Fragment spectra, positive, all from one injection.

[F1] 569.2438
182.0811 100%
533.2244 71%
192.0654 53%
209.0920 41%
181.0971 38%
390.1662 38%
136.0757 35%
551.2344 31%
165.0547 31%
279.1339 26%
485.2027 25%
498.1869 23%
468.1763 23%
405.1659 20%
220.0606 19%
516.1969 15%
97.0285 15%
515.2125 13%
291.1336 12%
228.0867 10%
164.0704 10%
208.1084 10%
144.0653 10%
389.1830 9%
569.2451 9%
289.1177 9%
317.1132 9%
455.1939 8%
Likely formula C25H36N4O11 ([M+H]+, ion C25H37N4O11+). Estimated probability 0.83. Observed at 0.8 min.
Ranked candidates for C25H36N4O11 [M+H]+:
- NC(=O)CCC(NCC(=O)C(O)C(O)C(O)CO)C(=O)N1CCCC1C(=O)NC(Cc1ccc(O)cc1)C(=O)O (in silico): 0.11
- none of these: 0.89
Peak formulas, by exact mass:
- 97.0285 = C5H5O2+
- 136.0757 = C8H10NO+
- 144.0653 = C6H10NO3+
- 164.0704 = C9H10NO2+
- 165.0547 = C9H9O3+
- 181.0971 = C9H13N2O2+
- 182.0811 = C9H12NO3+
- 192.0654 = C10H10NO3+
- 208.1084 = C10H14N3O2+
- 209.0920 = C10H13N2O3+
- 220.0606 = C11H10NO4+
- 228.0867 = C10H14NO5+
- 279.1339 = C14H19N2O4+
- 289.1177 = C15H17N2O4+
- 291.1336 = C15H19N2O4+
- 317.1132 = C16H17N2O5+
- 389.1830 = C19H25N4O5+
- 390.1662 = C19H24N3O6+
- 405.1659 = C20H25N2O7+
- 455.1939 = C23H27N4O6+
- 468.1763 = C24H26N3O7+
- 498.1869 = C25H28N3O8+ loss of H9NO3
- 515.2125 = C25H31N4O8+ loss of 3 H2O
- 516.1969 = C25H30N3O9+ loss of 2 H2O + NH3
- 533.2244 = C25H33N4O9+ loss of 2 H2O
- 551.2344 = C25H35N4O10+ loss of H2O
- 569.2451 = precursor

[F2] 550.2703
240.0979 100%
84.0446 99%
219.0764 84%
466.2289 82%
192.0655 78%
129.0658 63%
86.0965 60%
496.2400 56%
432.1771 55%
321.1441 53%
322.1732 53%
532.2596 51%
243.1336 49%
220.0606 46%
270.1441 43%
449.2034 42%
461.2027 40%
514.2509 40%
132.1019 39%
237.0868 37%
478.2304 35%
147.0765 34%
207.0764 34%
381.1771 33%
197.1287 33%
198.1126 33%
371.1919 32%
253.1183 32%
Precursor loses H2O to 532.2596, 2 H2O to 514.2509, 3 H2O to 496.2400. Low-mass fragments fit 147.0765 C5H11N2O3+, 129.0658 C5H9N2O2+, 86.0965 C5H12N+, 84.0446 C4H6NO+. Candidate ion formulas, none certain: C34H36N3O4+ (95% of fragment height). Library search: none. Observed at 0.9 min.

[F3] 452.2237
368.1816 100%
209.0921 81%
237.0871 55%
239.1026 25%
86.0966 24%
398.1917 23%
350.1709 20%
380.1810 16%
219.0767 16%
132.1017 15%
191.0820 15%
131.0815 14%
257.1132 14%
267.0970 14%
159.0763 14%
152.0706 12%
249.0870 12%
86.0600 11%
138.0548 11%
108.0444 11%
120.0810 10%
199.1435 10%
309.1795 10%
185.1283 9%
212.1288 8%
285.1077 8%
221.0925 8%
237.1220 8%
Tentative composition C18H34N3O10+. A better scan would help confirm this. Estimated probability 0.53. Observed at 0.9 min.
Peak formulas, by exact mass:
- 86.0600 = C4H8NO+
- 86.0966 = C5H12N+
- 108.0444 = C6H6NO+
- 120.0810 = C8H10N+
- 131.0815 = C5H11N2O2+
- 132.1017 = C6H14NO2+
- 138.0548 = C7H8NO2+
- 152.0706 = C8H10NO2+
- 159.0763 = C6H11N2O3+
- 185.1283 = C9H17N2O2+
- 191.0820 = C10H11N2O2+
- 199.1435 = C10H19N2O2+
- 209.0921 = C10H13N2O3+
- 212.1288 = C11H18NO3+
- 219.0767 = C11H11N2O3+
- 221.0925 = C11H13N2O3+
- 237.0871 = C11H13N2O4+
- 239.1026 = C11H15N2O4+
- 257.1132 = C11H17N2O5+
- 309.1795 = C16H25N2O4+
- 350.1709 = C17H24N3O5+
- 368.1816 = C17H26N3O6+ loss of CH8O4
- 380.1810 = C18H26N3O6+ loss of H8O4
- 398.1917 = C18H28N3O7+ loss of 3 H2O

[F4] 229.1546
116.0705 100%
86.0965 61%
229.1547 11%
Likely formula C11H20N2O3 ([M+H]+, ion C11H21N2O3+). Likely class: Carboxylic acids and derivatives. Estimated probability 0.99. Observed at 0.8 min.
Ranked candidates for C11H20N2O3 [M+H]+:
- H-Ile-Pro-OH, CCC(C)C(N)C(=O)N1CCCC1C(=O)O: 0.29
- Leucylproline, CC(C)CC(N)C(=O)N1CCCC1C(=O)O: 0.17
- none of these: 0.54
Peak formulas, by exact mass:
- 86.0965 = C5H12N+
- 116.0705 = C5H10NO2+
- 229.1547 = precursor

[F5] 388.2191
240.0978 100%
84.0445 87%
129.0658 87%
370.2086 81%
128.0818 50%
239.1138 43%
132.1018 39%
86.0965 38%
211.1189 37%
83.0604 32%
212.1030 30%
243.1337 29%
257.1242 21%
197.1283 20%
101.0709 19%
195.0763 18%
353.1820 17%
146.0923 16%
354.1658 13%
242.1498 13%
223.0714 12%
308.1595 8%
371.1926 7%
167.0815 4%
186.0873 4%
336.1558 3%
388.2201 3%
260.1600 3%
Tentatively Gln-Gln-Ile, CCC(C)C(NC(=O)C(CCC(N)=O)NC(=O)C(N)CCC(N)=O)C(=O)O or a related isomer (C16H29N5O6, [M+H]+). Estimated probability 0.51. Observed at 1.0 min.
Ranked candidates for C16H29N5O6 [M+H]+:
- Gln-Gln-Leu, CC(C)CC(NC(=O)C(CCC(N)=O)NC(=O)C(N)CCC(N)=O)C(=O)O: 0.28
- Gln-Gln-Ile, CCC(C)C(NC(=O)C(CCC(N)=O)NC(=O)C(N)CCC(N)=O)C(=O)O: 0.15
- none of these: 0.57
Peak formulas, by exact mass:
- 83.0604 = C4H7N2+
- 84.0445 = C4H6NO+
- 86.0965 = C5H12N+
- 101.0709 = C4H9N2O+
- 128.0818 = C5H10N3O+
- 129.0658 = C5H9N2O2+
- 132.1018 = C6H14NO2+
- 146.0923 = C5H12N3O2+
- 167.0815 = C8H11N2O2+
- 195.0763 = C9H11N2O3+
- 197.1283 = C10H17N2O2+
- 211.1189 = C9H15N4O2+
- 212.1030 = C9H14N3O3+
- 239.1138 = C10H15N4O3+
- 240.0978 = C10H14N3O4+
- 242.1498 = C11H20N3O3+
- 243.1337 = C11H19N2O4+
- 257.1242 = C10H17N4O4+
- 308.1595 = C15H22N3O4+ loss of CH8N2O2
- 353.1820 = C16H25N4O5+ loss of H2O + NH3
- 370.2086 = C16H28N5O5+ loss of H2O
- 371.1926 = C16H27N4O6+ loss of NH3
- 388.2201 = precursor

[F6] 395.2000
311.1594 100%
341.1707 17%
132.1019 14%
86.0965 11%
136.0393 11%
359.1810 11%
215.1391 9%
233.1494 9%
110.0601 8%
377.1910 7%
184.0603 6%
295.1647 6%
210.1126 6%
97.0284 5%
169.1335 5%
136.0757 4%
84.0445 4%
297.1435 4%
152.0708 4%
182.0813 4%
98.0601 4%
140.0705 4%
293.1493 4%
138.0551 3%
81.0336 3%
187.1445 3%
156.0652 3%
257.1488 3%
Likely formula C16H30N2O9 ([M+H]+, ion C16H31N2O9+). Likely class: Carboxylic acids and derivatives. Estimated probability 0.88. Observed at 0.8 min.
Peak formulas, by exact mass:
- 84.0445 = C4H6NO+
- 86.0965 = C5H12N+
- 97.0284 = C5H5O2+
- 110.0601 = C6H8NO+
- 132.1019 = C6H14NO2+
- 136.0393 = C7H6NO2+
- 136.0757 = C8H10NO+
- 152.0708 = C8H10NO2+
- 169.1335 = C9H17N2O+
- 184.0603 = C8H10NO4+
- 210.1126 = C11H16NO3+
- 215.1391 = C10H19N2O3+
- 233.1494 = C10H21N2O4+
- 295.1647 = C15H23N2O4+
- 297.1435 = C14H21N2O5+ loss of C2H10O4
- 311.1594 = C15H23N2O5+ loss of CH8O4
- 341.1707 = C16H25N2O6+ loss of 3 H2O
- 359.1810 = C16H27N2O7+ loss of 2 H2O
- 377.1910 = C16H29N2O8+ loss of H2O

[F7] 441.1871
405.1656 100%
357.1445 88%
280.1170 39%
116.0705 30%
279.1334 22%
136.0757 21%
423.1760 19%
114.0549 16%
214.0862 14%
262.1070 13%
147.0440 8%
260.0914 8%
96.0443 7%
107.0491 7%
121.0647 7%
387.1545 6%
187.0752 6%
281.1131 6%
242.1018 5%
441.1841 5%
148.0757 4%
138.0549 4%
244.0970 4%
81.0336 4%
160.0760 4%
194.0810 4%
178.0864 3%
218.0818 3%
Likely formula C20H28N2O9 ([M+H]+, ion C20H29N2O9+). Estimated probability 0.81. Observed at 0.7 min.
Ranked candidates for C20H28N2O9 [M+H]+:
- O=C(CNC(Cc1ccc(O)cc1)C(=O)N1CCCC1C(=O)O)C(O)C(O)C(O)CO (in silico): 0.09
- O=C(O)C1CCCN1C(=O)C(Cc1ccc(O)cc1)NCC1(O)OC(CO)C(O)C1O (in silico): 0.05
- none of these: 0.86
Peak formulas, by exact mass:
- 96.0443 = C5H6NO+
- 107.0491 = C7H7O+
- 114.0549 = C5H8NO2+
- 116.0705 = C5H10NO2+
- 121.0647 = C8H9O+
- 136.0757 = C8H10NO+
- 138.0549 = C7H8NO2+
- 147.0440 = C9H7O2+
- 148.0757 = C9H10NO+
- 187.0752 = C12H11O2+
- 214.0862 = C13H12NO2+
- 242.1018 = C11H16NO5+
- 244.0970 = C14H14NO3+
- 260.0914 = C14H14NO4+
- 262.1070 = C14H16NO4+
- 279.1334 = C14H19N2O4+
- 280.1170 = C14H18NO5+
- 281.1131 = C13H17N2O5+
- 357.1445 = C19H21N2O5+ loss of CH8O4
- 387.1545 = C20H23N2O6+ loss of 3 H2O
- 405.1656 = C20H25N2O7+ loss of 2 H2O
- 423.1760 = C20H27N2O8+ loss of H2O
- 441.1841 = precursor

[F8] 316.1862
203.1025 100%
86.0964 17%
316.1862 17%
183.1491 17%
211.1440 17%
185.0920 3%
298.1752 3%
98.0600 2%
Tentatively Ile-Pro-Ser, CCC(C)C(N)C(=O)N1CCCC1C(=O)NC(CO)C(=O)O or a related isomer (C14H25N3O5, [M+H]+). Likely class: Polypeptides. Estimated probability 0.52. Observed at 0.8 min.
Ranked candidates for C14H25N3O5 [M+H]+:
- Ile-Pro-Ser, CCC(C)C(N)C(=O)N1CCCC1C(=O)NC(CO)C(=O)O: 0.25
- Leu-Pro-Ser, CC(C)CC(N)C(=O)N1CCCC1C(=O)NC(CO)C(=O)O: 0.20
- none of these: 0.55
Peak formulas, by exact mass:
- 86.0964 = C5H12N+
- 183.1491 = C10H19N2O+
- 203.1025 = C8H15N2O4+
- 211.1440 = C11H19N2O2+
- 316.1862 = precursor

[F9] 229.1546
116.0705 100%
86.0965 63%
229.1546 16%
Likely formula C11H20N2O3 ([M+H]+, ion C11H21N2O3+). Likely class: Carboxylic acids and derivatives. Estimated probability 0.99. Observed at 0.9 min.
Ranked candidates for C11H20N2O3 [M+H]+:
- H-Ile-Pro-OH, CCC(C)C(N)C(=O)N1CCCC1C(=O)O: 0.29
- Leucylproline, CC(C)CC(N)C(=O)N1CCCC1C(=O)O: 0.17
- none of these: 0.54
Peak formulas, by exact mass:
- 86.0965 = C5H12N+
- 116.0705 = C5H10NO2+
- 229.1546 = precursor

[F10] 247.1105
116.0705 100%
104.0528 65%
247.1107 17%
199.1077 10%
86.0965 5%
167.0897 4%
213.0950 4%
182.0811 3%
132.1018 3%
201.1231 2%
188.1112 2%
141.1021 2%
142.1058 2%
Likely Methionylproline, CSCCC(N)C(=O)N1CCCC1C(=O)O or a close isomer (C10H18N2O3S, [M+H]+). Likely class: Carboxylic acids and derivatives. Estimated probability 0.78. Observed at 0.7 min.
Ranked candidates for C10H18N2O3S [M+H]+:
- Methionylproline, CSCCC(N)C(=O)N1CCCC1C(=O)O: 0.78
- none of these: 0.22
Peak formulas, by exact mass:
- 86.0965 = C5H12N+
- 104.0528 = C4H10NS+
- 116.0705 = C5H10NO2+
- 199.1077 = C9H15N2O3+ loss of CH4S
- 247.1107 = precursor

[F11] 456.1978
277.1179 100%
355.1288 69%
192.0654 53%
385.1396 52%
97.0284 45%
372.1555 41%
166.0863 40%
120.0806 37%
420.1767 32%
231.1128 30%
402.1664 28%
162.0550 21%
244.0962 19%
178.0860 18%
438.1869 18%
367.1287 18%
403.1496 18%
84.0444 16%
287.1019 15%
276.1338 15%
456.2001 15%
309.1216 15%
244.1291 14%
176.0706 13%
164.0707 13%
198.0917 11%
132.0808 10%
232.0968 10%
Reads as metal adduct ion. Estimated probability 0.50. Observed at 1.0 min.

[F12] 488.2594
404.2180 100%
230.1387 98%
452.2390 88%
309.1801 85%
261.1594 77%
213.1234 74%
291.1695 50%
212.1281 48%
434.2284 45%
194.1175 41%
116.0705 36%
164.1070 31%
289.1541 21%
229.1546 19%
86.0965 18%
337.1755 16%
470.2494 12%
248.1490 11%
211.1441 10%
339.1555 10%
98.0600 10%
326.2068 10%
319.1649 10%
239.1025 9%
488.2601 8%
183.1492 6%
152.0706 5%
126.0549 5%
Likely formula C22H37N3O9 ([M+H]+, ion C22H38N3O9+). Estimated probability 0.85. Observed at 0.8 min.
Ranked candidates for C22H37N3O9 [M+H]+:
- CC(C)CC(NCC(=O)C(O)C(O)C(O)CO)C(=O)N1CCCC1C(=O)N1CCCC1C(=O)O (in silico): 0.09
- CCC(C)C(NCC(=O)C(O)C(O)C(O)CO)C(=O)N1CCCC1C(=O)N1CCCC1C(=O)O (in silico): 0.05
- none of these: 0.86
Peak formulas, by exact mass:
- 86.0965 = C5H12N+
- 98.0600 = C5H8NO+
- 116.0705 = C5H10NO2+
- 126.0549 = C6H8NO2+
- 152.0706 = C8H10NO2+
- 164.1070 = C10H14NO+
- 183.1492 = C10H19N2O+
- 194.1175 = C11H16NO2+
- 211.1441 = C11H19N2O2+
- 212.1281 = C11H18NO3+
- 213.1234 = C10H17N2O3+
- 229.1546 = C11H21N2O3+
- 230.1387 = C11H20NO4+
- 239.1025 = C11H15N2O4+
- 248.1490 = C11H22NO5+
- 261.1594 = C15H21N2O2+
- 291.1695 = C16H23N2O3+
- 309.1801 = C16H25N2O4+
- 326.2068 = C16H28N3O4+
- 337.1755 = C17H25N2O5+
- 339.1555 = C16H23N2O6+
- 404.2180 = C21H30N3O5+ loss of CH8O4
- 434.2284 = C22H32N3O6+ loss of 3 H2O
- 452.2390 = C22H34N3O7+ loss of 2 H2O
- 470.2494 = C22H36N3O8+ loss of H2O
- 488.2601 = precursor

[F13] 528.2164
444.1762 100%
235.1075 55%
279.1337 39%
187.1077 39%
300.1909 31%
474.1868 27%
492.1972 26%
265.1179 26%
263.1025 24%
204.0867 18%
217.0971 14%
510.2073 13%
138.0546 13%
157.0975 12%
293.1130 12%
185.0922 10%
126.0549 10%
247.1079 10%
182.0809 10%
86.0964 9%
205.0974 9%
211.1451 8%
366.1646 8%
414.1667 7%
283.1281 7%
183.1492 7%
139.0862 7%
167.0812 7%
Tentative composition C21H35N3NaO11+. Another ion of the same compound would help confirm this. Estimated probability 0.61. Observed at 0.9 min.
Peak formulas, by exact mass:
- 86.0964 = C5H12N+
- 126.0549 = C6H8NO2+
- 138.0546 = C7H8NO2+
- 139.0862 = C7H11N2O+
- 157.0975 = C7H13N2O2+
- 167.0812 = C8H11N2O2+
- 182.0809 = C9H12NO3+
- 183.1492 = C10H19N2O+
- 185.0922 = C8H13N2O3+
- 187.1077 = C8H15N2O3+
- 204.0867 = C8H14NO5+
- 205.0974 = C11H13N2O2+
- 217.0971 = C12H13N2O2+
- 235.1075 = C12H15N2O3+
- 247.1079 = C13H15N2O3+
- 263.1025 = C13H15N2O4+
- 265.1179 = C13H17N2O4+
- 279.1337 = C14H19N2O4+
- 283.1281 = C13H19N2O5+
- 293.1130 = C14H17N2O5+
- 366.1646 = C15H25N3NaO6+
- 510.2073 = C21H33N3NaO10+ loss of H2O

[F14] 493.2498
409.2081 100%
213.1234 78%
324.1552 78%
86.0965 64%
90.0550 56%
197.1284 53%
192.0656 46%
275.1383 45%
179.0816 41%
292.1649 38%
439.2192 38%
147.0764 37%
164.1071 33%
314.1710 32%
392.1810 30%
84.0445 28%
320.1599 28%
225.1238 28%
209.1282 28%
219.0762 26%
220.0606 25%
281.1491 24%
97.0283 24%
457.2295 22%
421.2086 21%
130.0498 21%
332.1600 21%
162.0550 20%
Tentative composition C20H37N4O10+. Estimated probability 0.51. Observed at 0.7 min.
Peak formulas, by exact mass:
- 84.0445 = C4H6NO+
- 86.0965 = C5H12N+
- 90.0550 = C3H8NO2+
- 97.0283 = C5H5O2+
- 130.0498 = C5H8NO3+
- 147.0764 = C5H11N2O3+
- 162.0550 = C9H8NO2+
- 164.1071 = C10H14NO+
- 179.0816 = C9H11N2O2+
- 192.0656 = C10H10NO3+
- 197.1284 = C10H17N2O2+
- 209.1282 = C11H17N2O2+
- 213.1234 = C10H17N2O3+
- 219.0762 = C11H11N2O3+
- 220.0606 = C11H10NO4+
- 225.1238 = C11H17N2O3+
- 281.1491 = C14H21N2O4+
- 314.1710 = C14H24N3O5+
- 324.1552 = C17H24O6+•
- 332.1600 = C17H22N3O4+
- 392.1810 = C19H26N3O6+
- 439.2192 = C20H31N4O7+ loss of 3 H2O
- 457.2295 = C20H33N4O8+ loss of 2 H2O

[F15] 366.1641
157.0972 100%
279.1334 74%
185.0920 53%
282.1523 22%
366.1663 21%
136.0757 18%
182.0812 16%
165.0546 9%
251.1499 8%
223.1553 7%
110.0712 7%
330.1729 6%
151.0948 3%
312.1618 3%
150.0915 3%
Tentatively Ser-Pro-Tyr, NC(CO)C(=O)N1CCCC1C(=O)NC(Cc1ccc(O)cc1)C(=O)O or a related isomer (C17H23N3O6, [M+H]+). Likely class: Polypeptides. Estimated probability 0.66. Observed at 0.7 min.
Ranked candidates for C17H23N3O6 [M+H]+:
- Ser-Pro-Tyr, NC(CO)C(=O)N1CCCC1C(=O)NC(Cc1ccc(O)cc1)C(=O)O: 0.66
- none of these: 0.34
Peak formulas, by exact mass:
- 110.0712 = C5H8N3+
- 136.0757 = C8H10NO+
- 157.0972 = C7H13N2O2+
- 165.0546 = C9H9O3+
- 182.0812 = C9H12NO3+
- 185.0920 = C8H13N2O3+
- 279.1334 = C14H19N2O4+ loss of C3H5NO2
- 366.1663 = precursor

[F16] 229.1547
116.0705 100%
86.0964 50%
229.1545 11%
Likely formula C11H20N2O3 ([M+H]+, ion C11H21N2O3+). Likely class: Carboxylic acids and derivatives. Estimated probability 0.99. Observed at 1.0 min.
Ranked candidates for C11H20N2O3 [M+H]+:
- H-Ile-Pro-OH, CCC(C)C(N)C(=O)N1CCCC1C(=O)O: 0.29
- Leucylproline, CC(C)CC(N)C(=O)N1CCCC1C(=O)O: 0.17
- none of these: 0.54
Peak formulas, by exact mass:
- 86.0964 = C5H12N+
- 116.0705 = C5H10NO2+
- 229.1545 = precursor

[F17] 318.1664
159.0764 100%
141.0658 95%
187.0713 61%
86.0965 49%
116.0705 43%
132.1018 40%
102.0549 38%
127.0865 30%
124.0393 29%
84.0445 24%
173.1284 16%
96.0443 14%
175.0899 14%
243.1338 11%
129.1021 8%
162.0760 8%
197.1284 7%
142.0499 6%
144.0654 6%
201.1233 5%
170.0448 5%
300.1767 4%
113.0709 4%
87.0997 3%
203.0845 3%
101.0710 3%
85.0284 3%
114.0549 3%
Tentatively Gly-Glu-Leu, CC(C)CC(NC(=O)C(CCC(=O)O)NC(=O)CN)C(=O)O or a related isomer (C13H23N3O6, [M+H]+). Likely class: Carboxylic acids and derivatives. Estimated probability 0.51. Observed at 1.0 min.
Ranked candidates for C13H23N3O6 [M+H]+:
- Gly-Glu-Leu, CC(C)CC(NC(=O)C(CCC(=O)O)NC(=O)CN)C(=O)O: 0.33
- Gly-Glu-Ile, CCC(C)C(NC(=O)C(CCC(=O)O)NC(=O)CN)C(=O)O: 0.09
- none of these: 0.58
Peak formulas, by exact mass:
- 84.0445 = C4H6NO+
- 86.0965 = C5H12N+
- 96.0443 = C5H6NO+
- 102.0549 = C4H8NO2+
- 116.0705 = C5H10NO2+
- 124.0393 = C6H6NO2+
- 127.0865 = C6H11N2O+
- 129.1021 = C6H13N2O+
- 132.1018 = C6H14NO2+
- 141.0658 = C6H9N2O2+
- 142.0499 = C6H8NO3+
- 144.0654 = C6H10NO3+
- 159.0764 = C6H11N2O3+
- 162.0760 = C6H12NO4+
- 170.0448 = C7H8NO4+
- 173.1284 = C8H17N2O2+
- 187.0713 = C7H11N2O4+
- 197.1284 = C10H17N2O2+
- 201.1233 = C9H17N2O3+
- 243.1338 = C11H19N2O4+ loss of C2H5NO2

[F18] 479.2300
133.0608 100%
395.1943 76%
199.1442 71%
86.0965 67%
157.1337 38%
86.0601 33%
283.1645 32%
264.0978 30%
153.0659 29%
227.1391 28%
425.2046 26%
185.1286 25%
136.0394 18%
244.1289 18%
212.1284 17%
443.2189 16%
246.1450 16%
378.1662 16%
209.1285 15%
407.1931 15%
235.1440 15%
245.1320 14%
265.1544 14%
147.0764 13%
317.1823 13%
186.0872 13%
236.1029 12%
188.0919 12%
Low-mass fragments fit 157.1337 C8H17N2O+, 147.0764 C5H11N2O3+, 86.0965 C5H12N+, 86.0601 C4H8NO+. Formula: undetermined. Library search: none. Observed at 0.7 min.

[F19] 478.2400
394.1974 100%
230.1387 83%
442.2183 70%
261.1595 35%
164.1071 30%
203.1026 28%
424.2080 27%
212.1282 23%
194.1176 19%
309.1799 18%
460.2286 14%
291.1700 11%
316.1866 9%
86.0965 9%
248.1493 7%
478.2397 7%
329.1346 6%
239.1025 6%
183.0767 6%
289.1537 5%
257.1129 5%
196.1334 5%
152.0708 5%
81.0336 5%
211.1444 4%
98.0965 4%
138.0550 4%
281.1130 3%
Precursor loses H2O to 460.2286, 2 H2O to 442.2183, 3 H2O to 424.2080. Low-mass fragments fit 164.1071 C10H14NO+, 86.0965 C5H12N+. Candidate ion formulas, none certain: C20H36N3O10+ (94% of fragment height). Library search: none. Observed at 0.9 min.

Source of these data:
Organism: Zea mays, Bacillus subtilis
MS platform: Q-Exactive
Preparation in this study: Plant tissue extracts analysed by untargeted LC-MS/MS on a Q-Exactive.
Time: time point T3
Material: seed
Dataset: Corn Time Laps II
